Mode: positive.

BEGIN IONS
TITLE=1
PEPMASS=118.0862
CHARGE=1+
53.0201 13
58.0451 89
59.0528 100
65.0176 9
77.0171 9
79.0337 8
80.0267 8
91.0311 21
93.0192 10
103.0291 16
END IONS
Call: Tentative composition C5H12NO2+. This scan alone may not settle the call. Some main peaks are unassigned, so the spectrum may be mixed. tR 46 s.

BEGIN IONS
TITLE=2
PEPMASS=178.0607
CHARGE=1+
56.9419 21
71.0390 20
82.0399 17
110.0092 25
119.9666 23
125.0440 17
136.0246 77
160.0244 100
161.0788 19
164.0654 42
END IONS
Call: Tentative composition C8H8N3O2+. This scan alone may not settle the call. Some main peaks are unassigned, so the spectrum may be mixed. tR 47 s.

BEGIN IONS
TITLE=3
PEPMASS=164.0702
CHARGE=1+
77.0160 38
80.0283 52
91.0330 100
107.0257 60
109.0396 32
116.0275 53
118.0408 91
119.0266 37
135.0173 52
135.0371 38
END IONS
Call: Tentative composition C9H10NO2+. This scan alone may not settle the call. Some main peaks are unassigned, so the spectrum may be mixed. tR 48 s.

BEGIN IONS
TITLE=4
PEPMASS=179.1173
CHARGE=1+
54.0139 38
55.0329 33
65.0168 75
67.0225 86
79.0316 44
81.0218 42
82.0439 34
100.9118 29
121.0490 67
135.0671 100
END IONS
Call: Tentative composition C10H15N2O+. This ion alone may not settle the call. Some main peaks are unassigned, so the spectrum may be mixed. tR 50 s.

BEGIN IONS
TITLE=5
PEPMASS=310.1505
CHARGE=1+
164.0931 72 C7H10N5+
165.0942 5
206.0976 1
310.1508 100 C13H20N5O4+ (precursor)
END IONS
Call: Tentative composition C13H20N5O4+. This scan alone may not settle the call. Confidence 0.79. tR 54 s.

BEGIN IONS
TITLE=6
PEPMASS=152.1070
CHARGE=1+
53.0360 8
55.0516 7
57.0186 6
70.0656 27 C4H8N+
71.0335 5
77.0392 5 C6H5+
91.0537 100 C7H7+
92.0564 11
127.0869 7
152.1037 8
END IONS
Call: C9H14NO+; most likely C9H13NO as [M+H]+. No structure assigned. Confidence 0.83. tR 58 s.
Ranked candidates for C9H13NO [M+H]+: N-Benzylethanolamine, OCCNCc1ccccc1 0.14 | 3-(aminomethylidene)-2-prop-2-enylidenecyclopentan-1-ol, C=CC=C1C(=CN)CCC1O 0.11 | Phenylalaninol, NC(CO)Cc1ccccc1 0.06 | other 0.69

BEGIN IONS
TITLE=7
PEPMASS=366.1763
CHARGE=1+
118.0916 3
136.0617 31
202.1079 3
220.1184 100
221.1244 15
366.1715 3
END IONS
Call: Precursor loses C6H10O4 to 220.1184. Candidate ion formulas, none certain: C14H29N3O6P+, score 0.09. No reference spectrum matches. tR 59 s.

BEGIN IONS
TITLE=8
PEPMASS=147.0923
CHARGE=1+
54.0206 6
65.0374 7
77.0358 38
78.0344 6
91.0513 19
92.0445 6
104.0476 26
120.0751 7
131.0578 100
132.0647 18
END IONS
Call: The ion is C9H11N2+. This scan alone may not settle the call. Some main peaks are unassigned, so the spectrum may be mixed. tR 68 s.

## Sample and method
Sample origin: Antarctic bacteria
MS platform: Agilent QTOF
Study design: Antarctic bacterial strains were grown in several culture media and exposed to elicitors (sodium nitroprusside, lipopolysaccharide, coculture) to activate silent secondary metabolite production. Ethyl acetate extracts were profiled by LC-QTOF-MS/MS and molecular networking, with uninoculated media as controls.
Treatment: untreated control
Medium: GYA
Data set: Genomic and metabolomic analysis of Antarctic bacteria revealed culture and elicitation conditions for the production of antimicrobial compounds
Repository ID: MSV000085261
